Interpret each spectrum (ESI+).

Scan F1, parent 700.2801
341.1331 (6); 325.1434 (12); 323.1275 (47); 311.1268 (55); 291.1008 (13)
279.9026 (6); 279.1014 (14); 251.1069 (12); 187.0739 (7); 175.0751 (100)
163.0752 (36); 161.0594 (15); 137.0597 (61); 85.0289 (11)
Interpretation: [M+NH4]+ of C32H42O16; a weak lead is COc1cc(C2Oc3c(OC)cc(C=CCOC4OC(CO)C(O)C(O)C4O)cc3C2CO)ccc1OC1OC(CO)C(O)C(O)C1O or something close to it. Class: 2-arylbenzofuran flavonoids. It comes off at 4.0 min.
Peak formulas, by exact mass: 85.0289 = C4H5O2+; 137.0597 = C8H9O2+; 161.0594 = C10H9O2+; 163.0752 = C10H11O2+; 175.0751 = C11H11O2+; 251.1069 = C17H15O2+; 279.1014 = C18H15O3+; 291.1008 = C19H15O3+; 311.1268 = C19H19O4+; 323.1275 = C20H19O4+; 325.1434 = C20H21O4+; 341.1331 = C27H17+

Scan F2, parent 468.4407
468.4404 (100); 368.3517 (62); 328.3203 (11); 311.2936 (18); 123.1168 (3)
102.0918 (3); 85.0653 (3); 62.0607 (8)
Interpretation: Likely CCCCCCCCCCCCCCCCCC(=O)OCCN1C(C)(C)CC(O)CC1(C)C or a close isomer (C29H57NO3, [M+H]+). It comes off at 7.6 min.
Peak formulas, by exact mass: 62.0607 = C2H8NO+; 85.0653 = C5H9O+; 102.0918 = C5H12NO+; 123.1168 = C9H15+; 311.2936 = C20H39O2+; 328.3203 = C20H42NO2+; 368.3517 = C23H46NO2+; 468.4404 = C29H58NO3+ (precursor)
Chance of each structure for C29H57NO3 [M+H]+: CCCCCCCCCCCCCCCCCC(=O)OCCN1C(C)(C)CC(O)CC1(C)C (71%); other (29%)

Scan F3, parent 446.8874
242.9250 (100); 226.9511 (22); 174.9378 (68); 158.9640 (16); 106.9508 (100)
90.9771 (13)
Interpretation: Reads as inorganic or metal-containing ion. It comes off at 1.8 min.

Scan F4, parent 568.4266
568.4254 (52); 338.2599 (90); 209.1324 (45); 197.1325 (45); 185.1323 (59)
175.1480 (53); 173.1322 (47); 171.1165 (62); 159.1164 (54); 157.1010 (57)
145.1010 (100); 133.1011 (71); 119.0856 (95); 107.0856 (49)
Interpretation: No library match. Ranked ion formulas (unconfirmed): C38H54N3O+, score 0.15. Small ions: 173.1322 C13H17+, 171.1165 C13H15+, 159.1164 C12H15+, 157.1010 C12H13+, 145.1010 C11H13+, 133.1011 C10H13+, 119.0856 C9H11+, 107.0856 C8H11+. It comes off at 7.9 min.

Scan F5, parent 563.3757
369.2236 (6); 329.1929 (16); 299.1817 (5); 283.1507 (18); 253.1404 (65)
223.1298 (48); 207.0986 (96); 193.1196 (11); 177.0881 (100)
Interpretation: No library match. Ranked ion formulas (unconfirmed): C27H56NaO10+, score 0.37. It comes off at 8.4 min.

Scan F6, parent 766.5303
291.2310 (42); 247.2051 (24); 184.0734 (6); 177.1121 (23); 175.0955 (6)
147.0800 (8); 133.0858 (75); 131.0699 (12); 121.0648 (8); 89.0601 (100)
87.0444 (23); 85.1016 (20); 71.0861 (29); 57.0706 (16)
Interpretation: [M+NH4]+ of C39H72O13; a weak lead is CCCCCCCCCc1ccc(OCCOCCOCCOCCOCCOCCOCCOCCOCCOCCOCCOCCO)cc1 or something close to it. It comes off at 8.4 min.
Peak formulas, by exact mass: 57.0706 = C4H9+; 71.0861 = C5H11+; 85.1016 = C6H13+; 87.0444 = C4H7O2+; 89.0601 = C4H9O2+; 121.0648 = C8H9O+; 131.0699 = C6H11O3+; 133.0858 = C6H13O3+; 147.0800 = C10H11O+; 177.1121 = C8H17O4+; 247.2051 = C17H27O+; 291.2310 = C19H31O2+
Chance of each structure for C39H72O13 [M+NH4]+: CCCCCCCCCc1ccc(OCCOCCOCCOCCOCCOCCOCCOCCOCCOCCOCCOCCO)cc1 (34%); CCCCCCC(C)(C)c1ccc(OCCOCCOCCOCCOCCOCCOCCOCCOCCOCCOCCOCCO)cc1 (10%); CCC(C)CCC(CC)c1ccc(OCCOCCOCCOCCOCCOCCOCCOCCOCCOCCOCCOCCO)cc1 (6%); CCCCC(CCCC)c1ccc(OCCOCCOCCOCCOCCOCCOCCOCCOCCOCCOCCOCCO)cc1 (3%); other (47%)

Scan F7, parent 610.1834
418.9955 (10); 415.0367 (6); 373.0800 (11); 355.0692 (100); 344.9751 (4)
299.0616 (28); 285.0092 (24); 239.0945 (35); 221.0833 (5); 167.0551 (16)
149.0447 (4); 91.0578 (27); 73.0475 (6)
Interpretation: Reads as siloxane background ion. It comes off at 8.4 min.

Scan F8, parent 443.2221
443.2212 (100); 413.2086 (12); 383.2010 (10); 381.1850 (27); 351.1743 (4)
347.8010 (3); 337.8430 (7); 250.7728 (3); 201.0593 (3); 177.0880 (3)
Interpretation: Tentative composition C16H32N6NaO7+. It comes off at 6.6 min.
Peak formulas, by exact mass: 201.0593 = C4H10N4NaO4+; 351.1743 = C13H24N6NaO4+; 381.1850 = C14H26N6NaO5+; 383.2010 = C14H28N6NaO5+; 443.2212 = C16H32N6NaO7+ (precursor)

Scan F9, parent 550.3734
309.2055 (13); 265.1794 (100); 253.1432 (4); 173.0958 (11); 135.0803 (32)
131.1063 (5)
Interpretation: [M+NH4]+ of C31H48O7; best candidate, uncertain: CCCCOCCOCC(O)COc1ccc(C(C)(C)c2ccc(OCC(O)COCCCC)cc2)cc1. It comes off at 8.3 min.
Peak formulas, by exact mass: 131.1063 = C7H15O2+; 135.0803 = C9H11O+; 173.0958 = C12H13O+; 253.1432 = C14H21O4+; 265.1794 = C16H25O3+; 309.2055 = C18H29O4+
Chance of each structure for C31H48O7 [M+NH4]+: CCCCOCCOCC(O)COc1ccc(C(C)(C)c2ccc(OCC(O)COCCCC)cc2)cc1 (65%); CC(C)COCCOCC(O)COc1ccc(C(C)(C)c2ccc(OCC(O)COCC(C)C)cc2)cc1 (in silico) (3%); other (32%)

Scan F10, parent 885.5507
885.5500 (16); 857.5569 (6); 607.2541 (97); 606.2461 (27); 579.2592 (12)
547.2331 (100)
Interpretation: [M+H]+ of C55H72N4O6; a weak lead is Pheophytin-b, C=Cc1c(C)c2cc3nc(c4c5[nH]c(cc6nc(cc1[nH]2)C(C=O)=C6CC)c(C)c5C(=O)C4C(=O)OC)C(CCC(=O)OCC=C(C)CCCC(C)CCCC(C)CCCC(C)C)C3C or something close to it. It comes off at 8.1 min.
Peak formulas, by exact mass: 547.2331 = C33H31N4O4+; 579.2592 = C34H35N4O5+; 606.2461 = C35H34N4O6+•; 607.2541 = C35H35N4O6+; 857.5569 = C54H73N4O5+; 885.5500 = C55H73N4O6+ (precursor)
Chance of each structure for C55H72N4O6 [M+H]+: Pheophytin-b, C=Cc1c(C)c2cc3nc(c4c5[nH]c(cc6nc(cc1[nH]2)C(C=O)=C6CC)c(C)c5C(=O)C4C(=O)OC)C(CCC(=O)OCC=C(C)CCCC(C)CCCC(C)CCCC(C)C)C3C (67%); other (33%)

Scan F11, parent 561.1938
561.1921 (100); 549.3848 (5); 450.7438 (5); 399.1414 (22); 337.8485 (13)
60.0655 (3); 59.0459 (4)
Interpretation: Tentative composition C26H34NaO12+. It comes off at 3.8 min.

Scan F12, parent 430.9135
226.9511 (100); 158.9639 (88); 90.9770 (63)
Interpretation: Reads as inorganic or metal-containing ion. It comes off at 1.8 min.

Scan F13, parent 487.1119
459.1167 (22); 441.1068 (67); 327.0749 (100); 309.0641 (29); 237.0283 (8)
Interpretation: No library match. Ranked ion formulas (unconfirmed): C24H20N2NaO8+, score 0.40; C20H24ClN2O10+, score 0.20; C18H23N4O10S+, score 0.14. Losses from the precursor: CO to 459.1167, CH2O2 to 441.1068. It comes off at 3.8 min.

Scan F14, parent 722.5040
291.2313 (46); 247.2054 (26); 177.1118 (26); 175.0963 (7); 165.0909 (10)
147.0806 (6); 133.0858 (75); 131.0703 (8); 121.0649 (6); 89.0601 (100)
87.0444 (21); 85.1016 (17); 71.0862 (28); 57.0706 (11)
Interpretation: [M+NH4]+ of C37H68O12; a weak lead is CCCCCCCCCc1ccc(OCCOCCOCCOCCOCCOCCOCCOCCOCCOCCOCCO)cc1 or something close to it. It comes off at 8.4 min.
Peak formulas, by exact mass: 57.0706 = C4H9+; 71.0862 = C5H11+; 85.1016 = C6H13+; 87.0444 = C4H7O2+; 89.0601 = C4H9O2+; 121.0649 = C8H9O+; 131.0703 = C6H11O3+; 133.0858 = C6H13O3+; 147.0806 = C10H11O+; 165.0909 = C10H13O2+; 175.0963 = C8H15O4+; 177.1118 = C8H17O4+; 247.2054 = C17H27O+; 291.2313 = C19H31O2+
Chance of each structure for C37H68O12 [M+NH4]+: CCCCCCCCCc1ccc(OCCOCCOCCOCCOCCOCCOCCOCCOCCOCCOCCO)cc1 (37%); CCCCCCC(C)(C)c1ccc(OCCOCCOCCOCCOCCOCCOCCOCCOCCOCCOCCO)cc1 (11%); CCC(C)CCC(CC)c1ccc(OCCOCCOCCOCCOCCOCCOCCOCCOCCOCCOCCO)cc1 (6%); other (46%)

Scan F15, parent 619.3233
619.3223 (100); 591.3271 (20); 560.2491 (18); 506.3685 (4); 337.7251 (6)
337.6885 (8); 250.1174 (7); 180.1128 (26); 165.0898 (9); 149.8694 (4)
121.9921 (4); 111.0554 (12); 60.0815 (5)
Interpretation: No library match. No confident formula. Losses from the precursor: C3H9N to 560.2491. Small ions: 111.0554 C5H7N2O+, 60.0815 C3H10N+. It comes off at 4.0 min.

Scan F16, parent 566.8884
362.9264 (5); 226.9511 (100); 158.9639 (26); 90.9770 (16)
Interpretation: Reads as inorganic or metal-containing ion. It comes off at 1.8 min.

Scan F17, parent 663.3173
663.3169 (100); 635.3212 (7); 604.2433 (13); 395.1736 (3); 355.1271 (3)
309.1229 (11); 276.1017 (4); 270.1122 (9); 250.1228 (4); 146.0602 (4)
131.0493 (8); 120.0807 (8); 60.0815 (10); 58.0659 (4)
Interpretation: Tentative composition C39H43N4O6+. It comes off at 5.3 min.
Peak formulas, by exact mass: 58.0659 = C3H8N+; 60.0815 = C3H10N+; 120.0807 = C8H10N+; 131.0493 = C9H7O+; 146.0602 = C9H8NO+; 250.1228 = C17H16NO+; 270.1122 = C16H16NO3+; 276.1017 = C18H14NO2+; 309.1229 = C18H17N2O3+; 604.2433 = C36H34N3O6+; 635.3212 = C38H43N4O5+; 663.3169 = C39H43N4O6+ (precursor)
Chance of each structure for C39H42N4O6 [M+H]+: C[N+](C)(C)C(Cc1ccccc1)C(=O)NC1C(O)=NC(Cc2ccccc2)C(O)=NC(C(=O)[O-])Cc2ccc(cc2)OC1c1ccccc1 (in silico) (15%); other (85%)

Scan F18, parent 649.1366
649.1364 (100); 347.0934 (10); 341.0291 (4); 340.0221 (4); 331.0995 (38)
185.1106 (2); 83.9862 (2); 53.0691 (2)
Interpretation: Likely myricetin-3-rutinoside, CC1OC(OCC2OC(Oc3c(-c4cc(O)c(O)c(O)c4)oc4cc(O)cc(O)c4c3=O)C(O)C(O)C2O)C(O)C(O)C1O or a close isomer (C27H30O17, [M+Na]+). It comes off at 4.1 min.
Peak formulas, by exact mass: 331.0995 = C12H20NaO9+; 347.0934 = C21H15O5+; 649.1364 = C27H30NaO17+ (precursor)
Chance of each structure for C27H30O17 [M+Na]+: myricetin-3-rutinoside, CC1OC(OCC2OC(Oc3c(-c4cc(O)c(O)c(O)c4)oc4cc(O)cc(O)c4c3=O)C(O)C(O)C2O)C(O)C(O)C1O (16%); other (84%)

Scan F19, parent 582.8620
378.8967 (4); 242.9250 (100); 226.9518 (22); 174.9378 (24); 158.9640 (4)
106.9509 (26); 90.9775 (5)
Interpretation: Reads as inorganic or metal-containing ion. It comes off at 1.8 min.

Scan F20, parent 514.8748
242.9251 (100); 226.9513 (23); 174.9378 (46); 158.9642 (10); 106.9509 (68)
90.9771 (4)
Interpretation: Reads as inorganic or metal-containing ion. It comes off at 1.8 min.

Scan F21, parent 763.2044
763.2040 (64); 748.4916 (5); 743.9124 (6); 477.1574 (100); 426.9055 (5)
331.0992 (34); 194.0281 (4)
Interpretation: Likely Clitorin, CC1OC(OCC2OC(Oc3c(-c4ccc(O)cc4)oc4cc(O)cc(O)c4c3=O)C(OC3OC(C)C(O)C(O)C3O)C(O)C2O)C(O)C(O)C1O or a close isomer (C33H40O19, [M+Na]+). It comes off at 4.2 min.
Peak formulas, by exact mass: 331.0992 = C12H20NaO9+; 763.2040 = C33H40NaO19+ (precursor)
Chance of each structure for C33H40O19 [M+Na]+: CC1OC(OCC2OC(Oc3c(-c4ccc(O)cc4)oc4cc(O)cc(O)c4c3=O)C(O)C(OC3OC(C)C(O)C(O)C3O)C2O)C(O)C(O)C1O (22%); Clitorin, CC1OC(OCC2OC(Oc3c(-c4ccc(O)cc4)oc4cc(O)cc(O)c4c3=O)C(OC3OC(C)C(O)C(O)C3O)C(O)C2O)C(O)C(O)C1O (12%); CC1OC(Oc2c(-c3ccc(O)cc3)oc3cc(O)cc(O)c3c2=O)C(OC2OC(CC3OC(CO)C(O)C(O)C3O)C(O)C(O)C2O)C(O)C1O (6%); CC1OC(Oc2c(-c3ccc(O)cc3)oc3cc(O)cc(O)c3c2=O)C(OC2OC(C)C(OC3OC(CO)C(O)C(O)C3O)C(O)C2O)C(O)C1O (in silico) (3%); other (57%)

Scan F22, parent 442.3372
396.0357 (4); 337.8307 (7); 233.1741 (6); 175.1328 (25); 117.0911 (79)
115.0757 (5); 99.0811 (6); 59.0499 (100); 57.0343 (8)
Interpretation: Likely PPG (7), CC(O)COC(C)COC(C)COC(C)COC(C)COC(C)COC(C)CO (C21H44O8, [M+NH4]+). It comes off at 6.2 min.
Peak formulas, by exact mass: 57.0343 = C3H5O+; 59.0499 = C3H7O+; 99.0811 = C6H11O+; 115.0757 = C6H11O2+; 117.0911 = C6H13O2+; 175.1328 = C9H19O3+; 233.1741 = C12H25O4+
Chance of each structure for C21H44O8 [M+NH4]+: PPG (7), CC(O)COC(C)COC(C)COC(C)COC(C)COC(C)COC(C)CO (85%); CC(O)COCC(C)OCC(C)OCC(C)OCC(C)OCC(C)OCC(C)O (3%); other (12%)

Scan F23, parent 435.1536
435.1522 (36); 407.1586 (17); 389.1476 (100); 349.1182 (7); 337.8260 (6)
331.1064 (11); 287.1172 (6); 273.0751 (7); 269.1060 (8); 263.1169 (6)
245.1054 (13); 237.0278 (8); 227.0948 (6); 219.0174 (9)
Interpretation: Reads as metal adduct ion. It comes off at 3.7 min.

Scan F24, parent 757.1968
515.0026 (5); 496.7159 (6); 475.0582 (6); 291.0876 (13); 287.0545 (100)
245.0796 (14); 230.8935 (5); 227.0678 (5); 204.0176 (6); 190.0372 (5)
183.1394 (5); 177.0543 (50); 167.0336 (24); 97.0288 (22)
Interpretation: [M+H]+ of C36H36O18; a weak lead is COc1cc(C=CC(=O)OCC2(O)COC(OC3C(Oc4cc(O)c5c(=O)cc(-c6ccc(O)c(O)c6)oc5c4)OC(CO)C(O)C3O)C2O)ccc1O or something close to it. It comes off at 5.1 min.
Peak formulas, by exact mass: 97.0288 = C5H5O2+; 167.0336 = C8H7O4+; 177.0543 = C10H9O3+; 287.0545 = C15H11O6+; 291.0876 = C15H15O6+; 475.0582 = C14H19O18+
Chance of each structure for C36H36O18 [M+H]+: COc1cc(C=CC(=O)OCC2(O)COC(OC3C(Oc4cc(O)c5c(=O)cc(-c6ccc(O)c(O)c6)oc5c4)OC(CO)C(O)C3O)C2O)ccc1O (27%); other (73%)

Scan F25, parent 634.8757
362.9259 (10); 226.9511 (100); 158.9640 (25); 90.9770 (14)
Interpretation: Reads as inorganic or metal-containing ion. It comes off at 1.8 min.

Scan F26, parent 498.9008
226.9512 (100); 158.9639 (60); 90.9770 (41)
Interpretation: Probably not a sample metabolite as such: salt cluster ion, C7H3O10F6Na6+. It comes off at 1.8 min.

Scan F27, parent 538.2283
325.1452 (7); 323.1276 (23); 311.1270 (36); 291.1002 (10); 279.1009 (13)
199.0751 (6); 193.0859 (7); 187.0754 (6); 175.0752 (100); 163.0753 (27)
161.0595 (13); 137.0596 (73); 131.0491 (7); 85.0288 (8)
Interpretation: [M+NH4]+ of C26H32O11; a weak lead is COc1cc(C2Oc3c(OC)cc(C=CCO)cc3C2COC2OC(CO)C(O)C(O)C2O)ccc1O or something close to it. It comes off at 4.7 min.
Peak formulas, by exact mass: 85.0288 = C4H5O2+; 131.0491 = C9H7O+; 137.0596 = C8H9O2+; 161.0595 = C10H9O2+; 163.0753 = C10H11O2+; 175.0752 = C11H11O2+; 187.0754 = C12H11O2+; 193.0859 = C11H13O3+; 199.0751 = C13H11O2+; 279.1009 = C18H15O3+; 311.1270 = C19H19O4+; 325.1452 = C20H21O4+
Chance of each structure for C26H32O11 [M+NH4]+: Dehydrodiconiferyl alcohol 4-O-beta-D-glucopyranoside, COc1cc(C2Oc3c(OC)cc(C=CCO)cc3C2CO)ccc1OC1OC(CO)C(O)C(O)C1O (30%); COc1cc(C2Oc3c(OC)cc(C=CCO)cc3C2COC2OC(CO)C(O)C(O)C2O)ccc1O (5%); COc1cc(C2Oc3c(OC)cc(C=CCOC4OC(CO)C(O)C(O)C4O)cc3C2CO)ccc1O (5%); other (60%)

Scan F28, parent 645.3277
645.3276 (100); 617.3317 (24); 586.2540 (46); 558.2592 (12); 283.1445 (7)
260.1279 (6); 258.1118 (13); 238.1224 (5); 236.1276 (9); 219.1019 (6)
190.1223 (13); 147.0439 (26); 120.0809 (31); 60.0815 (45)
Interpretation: Tentative composition C36H45N4O7+. A better scan would help confirm this. It comes off at 4.9 min.
Peak formulas, by exact mass: 60.0815 = C3H10N+; 120.0809 = C8H10N+; 147.0439 = C9H7O2+; 190.1223 = C12H16NO+; 219.1019 = C13H15O3+; 236.1276 = C13H18NO3+; 238.1224 = C16H16NO+; 260.1279 = C15H18NO3+; 283.1445 = C17H19N2O2+; 558.2592 = C32H36N3O6+; 586.2540 = C33H36N3O7+; 617.3317 = C35H45N4O6+; 645.3276 = C36H45N4O7+ (precursor)

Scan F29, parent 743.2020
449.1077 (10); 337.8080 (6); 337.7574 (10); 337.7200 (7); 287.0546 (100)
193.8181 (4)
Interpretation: Tentative composition C32H39O20+. Class: Flavonoids. It comes off at 3.4 min.
Peak formulas, by exact mass: 287.0546 = C15H11O6+; 449.1077 = C21H21O11+

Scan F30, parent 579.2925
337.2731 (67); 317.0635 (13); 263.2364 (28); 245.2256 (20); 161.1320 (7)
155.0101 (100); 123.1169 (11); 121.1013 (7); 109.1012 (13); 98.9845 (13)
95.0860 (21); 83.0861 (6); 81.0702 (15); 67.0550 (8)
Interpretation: Tentative composition C27H48O11P+. It comes off at 7.2 min.
Peak formulas, by exact mass: 67.0550 = C5H7+; 81.0702 = C6H9+; 83.0861 = C6H11+; 95.0860 = C7H11+; 98.9845 = H4O4P+; 109.1012 = C8H13+; 121.1013 = C9H13+; 123.1169 = C9H15+; 155.0101 = C3H8O5P+; 161.1320 = C12H17+; 245.2256 = C18H29+; 263.2364 = C18H31O+; 317.0635 = C9H18O10P+; 337.2731 = C21H37O3+

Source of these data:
Source: Squamellaria kajewskii
Mass spectrometer: Orbitrap Fusion
Sample: material: flower; setting: botanical garden, adult live plants
Study: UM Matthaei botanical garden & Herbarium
Keywords: Plant peptides
